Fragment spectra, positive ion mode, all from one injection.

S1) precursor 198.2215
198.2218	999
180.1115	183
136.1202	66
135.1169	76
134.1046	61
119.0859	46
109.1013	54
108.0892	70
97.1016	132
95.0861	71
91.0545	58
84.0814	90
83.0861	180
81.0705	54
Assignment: Composition C13H28N+; not identified further. Observed at 8.6 min.

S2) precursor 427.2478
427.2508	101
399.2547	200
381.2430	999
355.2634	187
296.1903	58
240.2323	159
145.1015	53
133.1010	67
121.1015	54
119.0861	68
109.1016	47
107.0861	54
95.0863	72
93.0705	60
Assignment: Best ion formula, uncertain: C26H35O5+. A better scan would help confirm this. Confidence 0.87. Observed at 8.6 min.
Peaks:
  93.0705 C7H9+
  95.0863 C7H11+
  107.0861 C8H11+
  109.1016 C8H13+
  119.0861 C9H11+
  121.1015 C9H13+
  133.1010 C10H13+
  145.1015 C11H13+
  355.2634 C24H35O2+ (C2O3 lost)
  381.2430 C25H33O3+ (CH2O2 lost)
  399.2547 C25H35O4+ (CO lost)
  427.2508 precursor

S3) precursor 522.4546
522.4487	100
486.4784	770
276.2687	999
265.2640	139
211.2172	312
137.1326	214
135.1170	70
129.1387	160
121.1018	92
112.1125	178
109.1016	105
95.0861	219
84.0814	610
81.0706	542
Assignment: Neutral losses: HCl to 486.4784. Low-mass fragments fit 137.1326 C10H17+, 135.1170 C10H15+, 129.1387 C7H17N2+, 121.1018 C9H13+, 112.1125 C7H14N+, 109.1016 C8H13+, 95.0861 C7H11+, 84.0814 C5H10N+, 81.0706 C6H9+. Possible markers: 84.0814 (lysine or pipecolate immonium). Observed at 8.6 min.

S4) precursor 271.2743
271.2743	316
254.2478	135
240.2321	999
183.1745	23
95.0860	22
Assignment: [M+H]+ of C16H34N2O; a weak lead is N-[3-(methylamino)propyl]dodecanamide, CCCCCCCCCCCC(=O)NCCCNC or something close to it. Confidence 0.67. Observed at 8.6 min.
Structure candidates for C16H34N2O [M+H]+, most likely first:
  N-[3-(methylamino)propyl]dodecanamide, CCCCCCCCCCCC(=O)NCCCNC: 0.67
  other: 0.33
Peaks:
  240.2321 C15H30NO+ (CH5N lost)
  254.2478 C16H32NO+ (NH3 lost)
  271.2743 precursor

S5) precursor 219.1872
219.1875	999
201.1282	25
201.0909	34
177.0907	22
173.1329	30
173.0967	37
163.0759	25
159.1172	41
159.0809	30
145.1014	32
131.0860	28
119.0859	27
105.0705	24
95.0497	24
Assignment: Low-mass fragments fit 173.1329 C13H17+, 159.1172 C12H15+, 145.1014 C11H13+, 131.0860 C10H11+, 119.0859 C9H11+, 105.0705 C8H9+. Observed at 8.6 min.

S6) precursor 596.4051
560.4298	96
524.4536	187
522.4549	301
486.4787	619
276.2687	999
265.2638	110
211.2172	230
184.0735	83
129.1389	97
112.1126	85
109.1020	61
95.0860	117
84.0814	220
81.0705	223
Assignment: Low-mass fragments fit 129.1389 C7H17N2+, 112.1126 C7H14N+, 109.1020 C8H13+, 95.0860 C7H11+, 84.0814 C5H10N+, 81.0705 C6H9+. Possible markers: 84.0814 (lysine or pipecolate immonium). Observed at 8.6 min.

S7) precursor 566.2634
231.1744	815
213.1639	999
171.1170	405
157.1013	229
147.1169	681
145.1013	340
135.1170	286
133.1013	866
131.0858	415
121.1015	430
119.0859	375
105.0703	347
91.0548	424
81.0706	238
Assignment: Tentatively the lipid SQMG 16:4 (C25H40O11S, [M+NH4]+). Confidence 0.56. Observed at 8.6 min.
Peaks:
  81.0706 C6H9+
  91.0548 C7H7+
  105.0703 C8H9+
  119.0859 C9H11+
  121.1015 C9H13+
  131.0858 C10H11+
  133.1013 C10H13+
  135.1170 C10H15+
  145.1013 C11H13+
  147.1169 C11H15+
  157.1013 C12H13+
  171.1170 C13H15+
  213.1639 C16H21+
  231.1744 C16H23O+

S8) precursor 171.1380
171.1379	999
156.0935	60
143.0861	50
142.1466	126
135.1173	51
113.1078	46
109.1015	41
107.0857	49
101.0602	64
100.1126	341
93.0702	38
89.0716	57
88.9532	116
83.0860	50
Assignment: C10H19O2+; most likely C10H18O2 as [M+H]+. No structure assigned. Observed at 8.6 min.

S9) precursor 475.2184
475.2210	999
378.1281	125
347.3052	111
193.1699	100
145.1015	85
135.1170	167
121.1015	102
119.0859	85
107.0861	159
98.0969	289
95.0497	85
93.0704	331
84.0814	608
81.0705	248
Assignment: Ranked ion formulas (unconfirmed): C23H31N4O7+, score 0.13. Low-mass fragments fit 145.1015 C11H13+, 135.1170 C10H15+, 121.1015 C9H13+, 119.0859 C9H11+, 107.0861 C8H11+, 98.0969 C6H12N+, 95.0497 C6H7O+, 93.0704 C7H9+, 84.0814 C5H10N+, 81.0705 C6H9+. Possible markers: 84.0814 (lysine or pipecolate immonium). Observed at 8.7 min.

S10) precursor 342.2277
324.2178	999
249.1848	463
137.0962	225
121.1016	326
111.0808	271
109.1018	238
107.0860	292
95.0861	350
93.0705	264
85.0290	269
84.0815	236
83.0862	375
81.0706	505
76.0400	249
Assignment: C18H32NO5+; most likely C18H31NO5 as [M+H]+. No structure assigned. Confidence 0.84. Observed at 8.7 min.
Peaks:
  76.0400 C2H6NO2+
  81.0706 C6H9+
  83.0862 C6H11+
  84.0815 C5H10N+
  85.0290 C4H5O2+
  93.0705 C7H9+
  95.0861 C7H11+
  107.0860 C8H11+
  109.1018 C8H13+
  111.0808 C7H11O+
  121.1016 C9H13+
  137.0962 C9H13O+
  249.1848 C16H25O2+ (C2H7NO3 lost)
  324.2178 C18H30NO4+ (H2O lost)

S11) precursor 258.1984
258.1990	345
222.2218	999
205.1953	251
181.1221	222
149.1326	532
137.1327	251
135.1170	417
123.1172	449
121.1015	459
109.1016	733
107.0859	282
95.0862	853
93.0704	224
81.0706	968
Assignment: Ranked ion formulas (unconfirmed): C15H29ClN+, score 0.08. Neutral losses: HCl to 222.2218. Low-mass fragments fit 149.1326 C11H17+, 137.1327 C10H17+, 135.1170 C10H15+, 123.1172 C9H15+, 121.1015 C9H13+, 109.1016 C8H13+, 107.0859 C8H11+, 95.0862 C7H11+, 93.0704 C7H9+, 81.0706 C6H9+. Observed at 8.7 min.

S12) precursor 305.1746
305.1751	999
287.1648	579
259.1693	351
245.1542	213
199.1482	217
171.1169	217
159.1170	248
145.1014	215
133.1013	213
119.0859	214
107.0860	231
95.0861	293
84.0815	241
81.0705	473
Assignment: Neutral losses: H2O to 287.1648, CH2O2 to 259.1693, C2H4O2 to 245.1542, C6H10O4 to 159.1170. Low-mass fragments fit 171.1169 C13H15+, 159.1170 C12H15+, 145.1014 C11H13+, 133.1013 C10H13+, 119.0859 C9H11+, 107.0860 C8H11+, 95.0861 C7H11+, 84.0815 C5H10N+, 81.0705 C6H9+. Possible markers: 84.0815 (lysine or pipecolate immonium). Observed at 8.7 min.

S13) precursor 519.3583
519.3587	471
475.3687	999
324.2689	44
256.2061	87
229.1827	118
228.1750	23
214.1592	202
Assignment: C33H47N2O3+; most likely C33H46N2O3 as [M+H]+. No structure assigned. Confidence 0.73. Observed at 8.7 min.
Peaks:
  214.1592 C15H20N+
  229.1827 C16H23N+•
  256.2061 C18H26N+
  324.2689 C23H34N+
  475.3687 C32H47N2O+ (CO2 lost)
  519.3587 precursor

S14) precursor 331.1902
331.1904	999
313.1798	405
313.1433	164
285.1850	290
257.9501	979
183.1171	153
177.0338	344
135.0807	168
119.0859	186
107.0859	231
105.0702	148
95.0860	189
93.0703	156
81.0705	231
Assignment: Neutral losses: H2O to 313.1798, CH2O2 to 285.1850. Low-mass fragments fit 135.0807 C9H11O+, 119.0859 C9H11+, 107.0859 C8H11+, 105.0702 C8H9+, 95.0860 C7H11+, 93.0703 C7H9+, 81.0705 C6H9+. Observed at 8.8 min.

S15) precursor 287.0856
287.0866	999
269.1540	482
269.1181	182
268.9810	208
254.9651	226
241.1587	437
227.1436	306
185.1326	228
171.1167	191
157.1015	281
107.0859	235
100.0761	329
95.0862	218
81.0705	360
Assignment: Low-mass fragments fit 157.1015 C12H13+, 107.0859 C8H11+, 100.0761 C5H10NO+, 95.0862 C7H11+, 81.0705 C6H9+. Observed at 8.8 min.

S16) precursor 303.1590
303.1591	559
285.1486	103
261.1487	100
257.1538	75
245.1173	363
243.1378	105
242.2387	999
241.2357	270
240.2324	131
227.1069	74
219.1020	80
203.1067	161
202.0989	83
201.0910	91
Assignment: Best ion formula, uncertain: C18H23O4+. Observed at 8.8 min.

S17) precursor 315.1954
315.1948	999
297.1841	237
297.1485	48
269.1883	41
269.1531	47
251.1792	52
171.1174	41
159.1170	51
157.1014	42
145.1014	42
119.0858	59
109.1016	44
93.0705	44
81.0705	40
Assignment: Composition C20H27O3+; not identified further. Confidence 1.00. Observed at 8.8 min.
Peaks:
  81.0705 C6H9+
  93.0705 C7H9+
  109.1016 C8H13+
  119.0858 C9H11+
  145.1014 C11H13+
  157.1014 C12H13+
  159.1170 C12H15+
  171.1174 C13H15+
  315.1948 precursor

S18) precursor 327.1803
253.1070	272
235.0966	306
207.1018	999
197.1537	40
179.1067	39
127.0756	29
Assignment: C17H27O6+; most likely C17H26O6 as [M+H]+. No structure assigned. Confidence 0.87. Observed at 8.8 min.
Peaks:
  207.1018 C12H15O3+
  253.1070 C13H17O5+ (C4H10O lost)

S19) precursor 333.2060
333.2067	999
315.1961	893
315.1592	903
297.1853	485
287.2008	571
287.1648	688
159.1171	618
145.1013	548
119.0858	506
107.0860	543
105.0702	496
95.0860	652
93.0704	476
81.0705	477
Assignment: Composition C20H29O4+; not identified further. Confidence 1.00. Observed at 8.8 min.
Peaks:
  81.0705 C6H9+
  93.0704 C7H9+
  95.0860 C7H11+
  105.0702 C8H9+
  107.0860 C8H11+
  119.0858 C9H11+
  145.1013 C11H13+
  159.1171 C12H15+
  287.1648 C18H23O3+ (C2H6O lost)
  287.2008 C19H27O2+ (CH2O2 lost)
  297.1853 C20H25O2+ (2 H2O lost)
  315.1961 C20H27O3+ (H2O lost)
  333.2067 precursor

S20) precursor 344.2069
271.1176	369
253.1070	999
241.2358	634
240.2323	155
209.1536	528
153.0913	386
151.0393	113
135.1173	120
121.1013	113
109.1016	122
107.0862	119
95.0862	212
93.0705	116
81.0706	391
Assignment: Best ion formula, uncertain: C17H30NO6+. This ion alone may not settle the call. Confidence 0.68. Observed at 8.8 min.
Peaks:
  81.0706 C6H9+
  93.0705 C7H9+
  95.0862 C7H11+
  107.0862 C8H11+
  109.1016 C8H13+
  121.1013 C9H13+
  135.1173 C10H15+
  151.0393 C8H7O3+
  153.0913 C9H13O2+
  209.1536 C13H21O2+
  271.1176 C13H19O6+ (C4H11N lost)

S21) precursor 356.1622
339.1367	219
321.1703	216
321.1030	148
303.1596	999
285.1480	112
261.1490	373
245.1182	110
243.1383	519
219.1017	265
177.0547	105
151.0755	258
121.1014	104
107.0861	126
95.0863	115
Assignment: Best ion formula, uncertain: C18H27ClNO4+. Confidence 0.76. Observed at 8.8 min.
Peaks:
  95.0863 C7H11+
  107.0861 C8H11+
  121.1014 C9H13+
  151.0755 C9H11O2+
  177.0547 C10H9O3+
  219.1017 C13H15O3+
  243.1383 C16H19O2+
  245.1182 C15H17O3+
  261.1490 C16H21O3+ (C2H6ClNO lost)
  339.1367 C18H24ClO4+ (NH3 lost)

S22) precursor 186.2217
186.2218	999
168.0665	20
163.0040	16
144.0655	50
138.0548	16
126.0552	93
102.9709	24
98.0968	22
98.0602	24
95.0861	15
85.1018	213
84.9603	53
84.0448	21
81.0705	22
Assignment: Composition C12H28N+; not identified further. Observed at 8.8 min.

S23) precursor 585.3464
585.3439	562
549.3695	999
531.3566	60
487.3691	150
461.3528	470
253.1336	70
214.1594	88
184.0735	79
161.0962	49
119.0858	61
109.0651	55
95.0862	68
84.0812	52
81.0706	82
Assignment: Low-mass fragments fit 119.0858 C9H11+, 109.0651 C7H9O+, 95.0862 C7H11+, 84.0812 C5H10N+, 81.0706 C6H9+. Observed at 8.8 min.

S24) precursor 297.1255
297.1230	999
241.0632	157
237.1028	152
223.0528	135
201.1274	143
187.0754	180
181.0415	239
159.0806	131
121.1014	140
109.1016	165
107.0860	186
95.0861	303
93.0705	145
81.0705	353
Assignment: Neutral losses: C4H8 to 241.0632. Low-mass fragments fit 159.0806 C11H11O+, 121.1014 C9H13+, 109.1016 C8H13+, 107.0860 C8H11+, 95.0861 C7H11+, 93.0705 C7H9+, 81.0705 C6H9+. Observed at 8.8 min.

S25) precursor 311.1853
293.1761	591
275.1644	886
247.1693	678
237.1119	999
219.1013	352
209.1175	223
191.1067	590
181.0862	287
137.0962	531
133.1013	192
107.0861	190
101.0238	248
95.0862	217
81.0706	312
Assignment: C17H27O5+; most likely C17H26O5 as [M+H]+. No structure assigned. Confidence 0.71. Observed at 8.9 min.
Peaks:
  81.0706 C6H9+
  95.0862 C7H11+
  101.0238 C4H5O3+
  107.0861 C8H11+
  133.1013 C10H13+
  137.0962 C9H13O+
  181.0862 C10H13O3+
  191.1067 C12H15O2+
  209.1175 C12H17O3+
  237.1119 C13H17O4+ (C4H10O lost)
  247.1693 C16H23O2+ (CH2O2 + H2O lost)
  275.1644 C17H23O3+ (2 H2O lost)
  293.1761 C17H25O4+ (H2O lost)

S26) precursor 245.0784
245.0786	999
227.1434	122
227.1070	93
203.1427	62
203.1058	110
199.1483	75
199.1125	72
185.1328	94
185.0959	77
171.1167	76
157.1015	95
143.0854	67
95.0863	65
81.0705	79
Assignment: Best ion formula, uncertain: C12H14NaO4+. Confidence 0.85. Observed at 8.9 min.
Peaks:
  81.0705 C6H9+
  95.0863 C7H11+
  143.0854 C11H11+
  245.0786 precursor

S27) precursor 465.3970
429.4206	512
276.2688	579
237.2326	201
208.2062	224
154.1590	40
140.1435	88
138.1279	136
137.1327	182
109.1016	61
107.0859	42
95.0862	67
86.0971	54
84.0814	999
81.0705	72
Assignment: Neutral losses: HCl to 429.4206. Low-mass fragments fit 140.1435 C9H18N+, 138.1279 C9H16N+, 137.1327 C10H17+, 109.1016 C8H13+, 95.0862 C7H11+, 86.0971 C5H12N+, 84.0814 C5H10N+, 81.0705 C6H9+. Possible markers: 84.0814 (lysine or pipecolate immonium). Observed at 8.9 min.

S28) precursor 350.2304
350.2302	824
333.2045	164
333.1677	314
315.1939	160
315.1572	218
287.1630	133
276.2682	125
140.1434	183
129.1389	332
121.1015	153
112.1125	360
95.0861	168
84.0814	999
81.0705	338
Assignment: Best ion formula, uncertain: C18H33NNaO4+. This ion alone may not settle the call. Confidence 0.84. Observed at 8.9 min.
Peaks:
  81.0705 C6H9+
  84.0814 C5H10N+
  95.0861 C7H11+
  112.1125 C7H14N+
  121.1015 C9H13+
  140.1434 C9H18N+
  333.2045 C18H30NaO4+ (NH3 lost)
  350.2302 precursor

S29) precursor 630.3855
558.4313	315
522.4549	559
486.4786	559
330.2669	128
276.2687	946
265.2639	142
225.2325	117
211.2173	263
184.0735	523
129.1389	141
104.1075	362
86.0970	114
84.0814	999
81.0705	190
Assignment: Low-mass fragments fit 129.1389 C7H17N2+, 104.1075 C5H14NO+, 86.0970 C5H12N+, 84.0814 C5H10N+, 81.0705 C6H9+. Possible markers: 104.1075 (choline), 84.0814 (lysine or pipecolate immonium). Observed at 8.9 min.

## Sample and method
Source given for the study: environmental samples
Mass spectrometer: Q Exactive
Preparation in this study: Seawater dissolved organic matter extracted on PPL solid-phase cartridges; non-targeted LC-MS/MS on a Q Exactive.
Extract: PPL solid-phase extraction
Material: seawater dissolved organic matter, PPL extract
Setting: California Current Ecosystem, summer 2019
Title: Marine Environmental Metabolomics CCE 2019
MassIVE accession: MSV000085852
